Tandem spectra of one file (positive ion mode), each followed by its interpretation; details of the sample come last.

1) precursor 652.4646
++ (5-20%) | 496.3751
+++ (20-50%) | 72.0819; 86.0959 [C5H12N+]; 175.1075 [C7H15N2O3+]; 185.1277 [C9H17N2O2+]; 213.1593 [C11H21N2O2+]; 266.2104 [C16H28NO2+]; 383.2899; 478.3644
++++ (50-100%) | 365.2800 [C21H37N2O3+]
Call: Best ion formula, uncertain: C34H62N5O7+. This scan alone may not settle the call. It comes off at 327 s.

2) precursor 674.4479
++ (5-20%) | 123.0402; 133.0840; 137.0574; 181.0865 [C10H13O3+]; 183.0630; 193.0830 [C9H14NaO3+]; 197.0781
+++ (20-50%) | 209.0775; 575.3793
++++ (50-100%) | 674.4476 [precursor]
Call: Ion C34H61N5NaO7+, likely [M+Na]+ of C34H61N5O7; structure open. This ion alone may not settle the call. It comes off at 332 s.

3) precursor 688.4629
+ (0-5%) | 123.0414; 137.0584; 195.1003 [C11H15O3+]; 255.1201; 267.1184; 295.1539; 518.3531
++ (5-20%) | 589.3948; 590.3963
++++ (50-100%) | 688.4629 [precursor]
Call: Ion C35H63N5NaO7+, likely [M+Na]+ of C35H63N5O7; structure open. This scan alone may not settle the call. It comes off at 341 s.
Candidates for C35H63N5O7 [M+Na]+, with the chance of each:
11% CCCCCCCC(C)CC(C)C1OC(=O)C(C)NC(=O)C(C)NC(=O)C(CC(C)C)NC(=O)C(C(C)C)NC(=O)CNC(=O)C1C (in silico)
6% CC(C)CCCCC(C)(C)CCCC1CC(=O)NCC(=O)NC(C(C)C)C(=O)NC(CC(C)C)C(=O)NC(C)C(=O)NC(C)C(=O)O1
83% not listed

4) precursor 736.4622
+ (0-5%) | 95.0852 [C7H11+]; 123.1164 [C9H15+]; 135.1176 [C10H15+]; 163.1500; 518.3561; 543.3876; 591.3965
++ (5-20%) | 589.3940; 590.4001
++++ (50-100%) | 736.4617 [precursor]
Call: Best ion formula, uncertain: C39H63N5NaO7+. It comes off at 348 s.
Candidates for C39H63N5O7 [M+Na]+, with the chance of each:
17% Scopularide C, CCCCCCC(C)CC(C)C1CC(=O)NCC(=O)NC(C(C)C)C(=O)NC(CC(C)C)C(=O)NC(C)C(=O)NC(Cc2ccccc2)C(=O)O1
83% not listed

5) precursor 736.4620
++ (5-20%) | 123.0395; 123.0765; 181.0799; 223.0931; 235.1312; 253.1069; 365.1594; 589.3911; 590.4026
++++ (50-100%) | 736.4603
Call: Best ion formula, uncertain: C39H63N5NaO7+. This scan alone may not settle the call. It comes off at 350 s.
Candidates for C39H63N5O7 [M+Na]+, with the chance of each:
11% Scopularide C, CCCCCCC(C)CC(C)C1CC(=O)NCC(=O)NC(C(C)C)C(=O)NC(CC(C)C)C(=O)NC(C)C(=O)NC(Cc2ccccc2)C(=O)O1
89% not listed

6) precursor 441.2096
+++ (20-50%) | 123.0802 [C8H11O+]; 177.0891; 179.1050; 181.0739; 195.1020 [C11H15O3+]; 197.0799 [C10H13O4+]; 311.1469
++++ (50-100%) | 123.0414; 209.0785; 237.1064
Call: Ion C20H34NaO9+, likely [M+Na]+ of C20H34O9; structure open. This scan alone may not settle the call. It comes off at 353 s.

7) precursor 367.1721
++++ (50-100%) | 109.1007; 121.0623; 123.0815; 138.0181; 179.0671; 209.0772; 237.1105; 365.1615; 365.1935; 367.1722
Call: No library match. No confident formula. Low-mass fragments fit 109.1007 C8H13+. It comes off at 362 s.

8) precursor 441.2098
+++ (20-50%) | 123.0802 [C8H11O+]; 137.0559; 179.1407 [C10H20NaO+]; 181.0820 [C8H14NaO3+]; 193.0839; 295.1486 [C14H24NaO5+]; 439.2313
++++ (50-100%) | 123.0422; 209.0793; 237.1093
Call: Ion C20H34NaO9+, likely [M+Na]+ of C20H34O9; structure open. This scan alone may not settle the call. It comes off at 367 s.

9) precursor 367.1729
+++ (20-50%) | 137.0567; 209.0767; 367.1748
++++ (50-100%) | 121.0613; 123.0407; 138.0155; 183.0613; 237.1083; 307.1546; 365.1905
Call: Best ion formula, uncertain: C19H23N6S+. This scan alone may not settle the call. Some main peaks are unassigned, so the spectrum may be mixed. It comes off at 367 s.

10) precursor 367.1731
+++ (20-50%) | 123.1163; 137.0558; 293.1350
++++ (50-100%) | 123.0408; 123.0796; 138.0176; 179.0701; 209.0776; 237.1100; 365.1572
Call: Best ion formula, uncertain: C19H23N6S+. This scan alone may not settle the call. It comes off at 369 s.

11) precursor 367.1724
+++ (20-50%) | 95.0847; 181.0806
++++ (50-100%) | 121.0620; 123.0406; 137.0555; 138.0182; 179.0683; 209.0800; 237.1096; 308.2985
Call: Best ion formula, uncertain: C19H23N6S+. This scan alone may not settle the call. It comes off at 370 s.

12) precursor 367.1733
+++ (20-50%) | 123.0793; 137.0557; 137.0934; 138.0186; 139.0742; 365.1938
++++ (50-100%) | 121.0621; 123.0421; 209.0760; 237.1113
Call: Best ion formula, uncertain: C19H27O7+. This scan alone may not settle the call. Some main peaks are unassigned, so the spectrum may be mixed. It comes off at 373 s.

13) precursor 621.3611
+ (0-5%) | 123.0405; 519.2907; 520.2988; 522.3119; 540.0048; 565.2971 [C28H46NaO10+ (loss of C4H8)]; 618.3637; 619.4444
++ (5-20%) | 521.3085
++++ (50-100%) | 621.3609 [precursor]
Call: Best ion formula, uncertain: C32H54NaO10+. It comes off at 376 s.

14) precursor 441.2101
++++ (50-100%) | 121.0614 [C6H10NaO+]; 123.0390; 181.0835 [C8H14NaO3+]; 183.0617 [C7H12NaO4+]; 193.0852 [C11H13O3+]; 209.0771 [C9H14NaO4+]; 237.1051; 251.1236 [C12H20NaO4+]; 255.1210; 311.1465
Call: Ion C20H34NaO9+, likely [M+Na]+ of C20H34O9; structure open. This scan alone may not settle the call. It comes off at 381 s.

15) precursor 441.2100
+++ (20-50%) | 137.0586; 193.0827 [C9H14NaO3+]; 209.0782 [C9H14NaO4+]; 235.1310; 237.1452 [C12H22NaO3+]; 267.1176 [C12H20NaO5+]
++++ (50-100%) | 123.0413; 197.0767 [C8H14NaO4+]; 237.1091 [C11H18NaO4+]; 255.1196 [C11H20NaO5+]
Call: Ion C20H34NaO9+, likely [M+Na]+ of C20H34O9; structure open. This scan alone may not settle the call. It comes off at 386 s.

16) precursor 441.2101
+++ (20-50%) | 121.0620 [C6H10NaO+]; 137.0567; 193.0842; 237.1130 [C13H17O4+]; 255.1192 [C11H20NaO5+]; 267.1194 [C12H20NaO5+]
++++ (50-100%) | 123.0412; 181.0831 [C8H14NaO3+]; 195.0995; 209.0798 [C11H13O4+]
Call: Ion C20H34NaO9+, likely [M+Na]+ of C20H34O9; structure open. This scan alone may not settle the call. It comes off at 387 s.

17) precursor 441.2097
+++ (20-50%) | 137.0582; 181.0834 [C8H14NaO3+]; 197.0791; 235.1310; 251.1279 [C14H19O4+]; 255.1200; 309.1664 [C15H26NaO5+]; 439.2333
++++ (50-100%) | 123.0411; 237.1108
Call: Ion C20H34NaO9+, likely [M+Na]+ of C20H34O9; structure open. It comes off at 389 s.

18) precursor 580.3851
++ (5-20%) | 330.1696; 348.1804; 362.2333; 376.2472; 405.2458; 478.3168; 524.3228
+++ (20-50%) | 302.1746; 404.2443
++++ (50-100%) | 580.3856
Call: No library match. Ranked ion formulas (unconfirmed): C32H54NO8+ 0.57. Assuming C32H54NO8+: assigned ions: 524.3228 C28H46NO8+, 478.3168 C27H44NO6+, 404.2443 C23H34NO5+, 376.2472 C22H34NO4+, 362.2333 C21H32NO4+, 348.1804 C19H26NO5+, 302.1746 C18H24NO3+. Mass differences fit C4H8 to 524.3228. It comes off at 391 s.

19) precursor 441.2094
+++ (20-50%) | 137.0551; 181.0840; 183.0628 [C7H12NaO4+]; 197.0789; 209.0771 [C9H14NaO4+]; 237.1439 [C12H22NaO3+]; 251.1269 [C14H19O4+]
++++ (50-100%) | 121.0623 [C6H10NaO+]; 123.0413; 237.1101
Call: Ion C20H34NaO9+, likely [M+Na]+ of C20H34O9; structure open. This scan alone may not settle the call. It comes off at 393 s.

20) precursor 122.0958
+ (0-5%) | 66.0462; 80.0600; 108.0753
++ (5-20%) | 77.0361; 105.0419; 107.0711; 120.0812
+++ (20-50%) | 79.0545 [C6H7+ (loss of C2H5N)]; 106.0636 [C7H8N+ (loss of CH4)]
++++ (50-100%) | 122.0963 [precursor]
Call: Ion C8H12N+, likely [M+H]+ of C8H11N; structure open. It comes off at 396 s.
Candidates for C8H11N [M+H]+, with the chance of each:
21% 2,4,6-Trimethylpyridine, Cc1cc(C)nc(C)c1
4% 3,5-Xylidine, Cc1cc(C)cc(N)c1
3% 2,3-Xylidine, Cc1cccc(N)c1C
3% 2,4-Dimethylaniline, Cc1ccc(N)c(C)c1
69% not listed

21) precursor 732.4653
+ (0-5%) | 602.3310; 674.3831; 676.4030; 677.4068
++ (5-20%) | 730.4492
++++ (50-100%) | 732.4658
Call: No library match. Ranked ion formulas (unconfirmed): C41H66NO10+ 0.09. Mass differences fit C4H8 to 676.4030. It comes off at 397 s.

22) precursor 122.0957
+ (0-5%) | 77.0374 [C6H5+ (loss of C2H7N)]
++ (5-20%) | 105.0425; 107.0720; 120.0797
+++ (20-50%) | 79.0534 [C6H7+ (loss of C2H5N)]; 106.0643 [C7H8N+ (loss of CH4)]
++++ (50-100%) | 122.0955 [precursor]
Call: Ion C8H12N+, likely [M+H]+ of C8H11N; structure open. It comes off at 398 s.
Candidates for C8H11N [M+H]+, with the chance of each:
21% 2,4,6-Trimethylpyridine, Cc1cc(C)nc(C)c1
4% 3,5-Xylidine, Cc1cc(C)cc(N)c1
3% 2,3-Xylidine, Cc1cccc(N)c1C
3% 2,4-Dimethylaniline, Cc1ccc(N)c(C)c1
69% not listed

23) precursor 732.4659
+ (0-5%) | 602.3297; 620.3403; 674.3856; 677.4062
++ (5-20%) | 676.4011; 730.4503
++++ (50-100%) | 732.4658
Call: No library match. Ranked ion formulas (unconfirmed): C41H66NO10+ 0.14. Mass differences fit C4H8 to 676.4011. It comes off at 398 s.

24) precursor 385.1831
++ (5-20%) | 195.0994
+++ (20-50%) | 121.0627 [C6H10NaO+]; 137.0561; 181.0849 [C10H13O3+]; 183.0616 [C7H12NaO4+]; 197.0784 [C8H14NaO4+]; 223.0933 [C10H16NaO4+]; 237.1091 [C11H18NaO4+]
++++ (50-100%) | 123.0404; 255.1205
Call: Best ion formula, uncertain: C17H30NaO8+. It comes off at 402 s.

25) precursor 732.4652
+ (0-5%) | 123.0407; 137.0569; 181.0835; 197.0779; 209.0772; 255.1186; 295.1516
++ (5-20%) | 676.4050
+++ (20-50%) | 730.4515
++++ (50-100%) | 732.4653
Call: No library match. Ranked ion formulas (unconfirmed): C39H67NNaO10+ 0.11. It comes off at 402 s.

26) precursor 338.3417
+ (0-5%) | 83.0859; 88.0754 [C4H10NO+]; 95.0853; 102.0919; 121.1012; 149.1312; 209.0775
++ (5-20%) | 257.2656; 338.3422 [precursor]
++++ (50-100%) | 256.2634 [C16H34NO+ (loss of C6H10)]
Call: [M+H]+ of C22H43NO; probably N-cyclohexylhexadecanamide, CCCCCCCCCCCCCCCC(=O)NC1CCCCC1 or a near isomer. Class: Fatty Acyls. It comes off at 403 s.
Candidates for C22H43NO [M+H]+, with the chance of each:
74% N-cyclohexylhexadecanamide, CCCCCCCCCCCCCCCC(=O)NC1CCCCC1
26% not listed

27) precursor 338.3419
++ (5-20%) | 97.1008 [C7H13+]; 121.1019 [C9H13+]; 123.0804 [C8H11O+]; 135.1141; 149.1313 [C11H17+]; 183.0625; 209.0791; 296.3325 [C20H42N+ (loss of C2H2O)]; 338.3409 [precursor]
++++ (50-100%) | 256.2630 [C16H34NO+ (loss of C6H10)]
Call: Ion C22H44NO+, likely [M+H]+ of C22H43NO; structure open. It comes off at 405 s.
Candidates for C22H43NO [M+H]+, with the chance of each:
41% N-cyclohexylhexadecanamide, CCCCCCCCCCCCCCCC(=O)NC1CCCCC1
59% not listed

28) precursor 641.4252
+++ (20-50%) | 187.0749 [C12H11O2+]; 233.0798 [C13H13O4+]; 243.0640 [C14H11O4+]; 261.0752 [C14H13O5+]; 261.1484 [C16H21O3+]; 363.2167 [C21H31O5+]; 391.2120
++++ (50-100%) | 215.0694 [C13H11O3+]; 289.1433 [C17H21O4+]; 317.1381 [C18H21O5+]
Call: Best ion formula, uncertain: C35H61O10+. This ion alone may not settle the call. It comes off at 408 s.

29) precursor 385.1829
+++ (20-50%) | 121.0622 [C6H10NaO+]; 137.0569; 165.0508 [C7H10NaO3+]; 179.0668 [C8H12NaO3+]; 181.0849 [C10H13O3+]; 183.0620 [C7H12NaO4+]; 197.0769 [C8H14NaO4+]; 253.1049 [C11H18NaO5+]
++++ (50-100%) | 123.0411; 255.1202
Call: Best ion formula, uncertain: C17H30NaO8+. It comes off at 410 s.

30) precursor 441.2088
+++ (20-50%) | 137.0558; 195.1000; 209.0795 [C11H13O4+]; 251.1235 [C12H20NaO4+]; 255.1179 [C11H20NaO5+]; 267.1218 [C14H19O5+]; 311.1467
++++ (50-100%) | 123.0411; 181.0828 [C8H14NaO3+]; 237.1099
Call: Ion C20H34NaO9+, likely [M+Na]+ of C20H34O9; structure open. This scan alone may not settle the call. It comes off at 426 s.

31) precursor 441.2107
+++ (20-50%) | 193.0830 [C9H14NaO3+]; 197.0801 [C10H13O4+]; 251.1227 [C12H20NaO4+]
++++ (50-100%) | 123.0416; 137.0560; 179.0683; 181.0845 [C10H13O3+]; 209.0785; 237.1105; 255.1211
Call: Ion C20H34NaO9+, likely [M+Na]+ of C20H34O9; structure open. This scan alone may not settle the call. It comes off at 427 s.

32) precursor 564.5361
+ (0-5%) | 209.0802; 301.2926; 561.3962; 562.3986
++ (5-20%) | 283.2832; 309.2979; 326.3061 [C20H40NO2+]
+++ (20-50%) | 300.2912; 308.2959 [C20H38NO+]
++++ (50-100%) | 282.2796 [C18H36NO+]
Call: Ion C36H70NO3+, likely [M+H]+ of C36H69NO3; structure open. Class: Fatty Acyls. It comes off at 429 s.
Candidates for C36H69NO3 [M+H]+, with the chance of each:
10% CCCCCCCCC=CCCCCCCCC(=O)OCCNC(=O)CCCCCCCCCCCCCCC (in silico)
9% CCCCCCCCC=CCCCCCCCC(=O)NCCOC(=O)CCCCCCCCCCCCCCC (in silico)
5% N-hexadecanoyl-N-(2-hydroxyethyl)octadec-9-enamide, CCCCCCCCC=CCCCCCCCC(=O)N(CCO)C(=O)CCCCCCCCCCCCCCC
76% not listed

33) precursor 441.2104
+++ (20-50%) | 121.0620 [C6H10NaO+]; 181.0833 [C8H14NaO3+]; 195.0997; 209.0780 [C9H14NaO4+]; 237.1087 [C11H18NaO4+]; 267.1187 [C12H20NaO5+]; 439.2292
++++ (50-100%) | 123.0409; 137.0571; 255.1205
Call: Ion C20H34NaO9+, likely [M+Na]+ of C20H34O9; structure open. This scan alone may not settle the call. It comes off at 429 s.

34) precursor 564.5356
+ (0-5%) | 123.0419; 301.2951; 327.3093; 561.3987
++ (5-20%) | 309.2980; 326.3058 [C20H40NO2+]
+++ (20-50%) | 283.2825; 300.2910 [C18H38NO2+]
++++ (50-100%) | 282.2799 [C18H36NO+]; 308.2955 [C20H38NO+]
Call: Ion C36H70NO3+, likely [M+H]+ of C36H69NO3; structure open. It comes off at 430 s.
Candidates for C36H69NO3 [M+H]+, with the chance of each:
19% N-hexadecanoyl-N-(2-hydroxyethyl)octadec-9-enamide, CCCCCCCCC=CCCCCCCCC(=O)N(CCO)C(=O)CCCCCCCCCCCCCCC
10% CCCCCCCCC=CCCCCCCCC(=O)NCCOC(=O)CCCCCCCCCCCCCCC (in silico)
7% CCCCCCCCC=CCCCCCCCC(=O)OCCNC(=O)CCCCCCCCCCCCCCC (in silico)
64% not listed

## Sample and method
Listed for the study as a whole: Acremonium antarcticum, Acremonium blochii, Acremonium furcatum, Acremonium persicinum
Acquired on: impact HD
Preparation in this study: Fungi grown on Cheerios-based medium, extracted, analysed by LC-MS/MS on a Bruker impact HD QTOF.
Sample metadata: method: LC-MS/MS, Bruker impact HD; medium: Cheerios-based medium
Study: Metabolomic fungi samples grown on a Cheerios-based medium
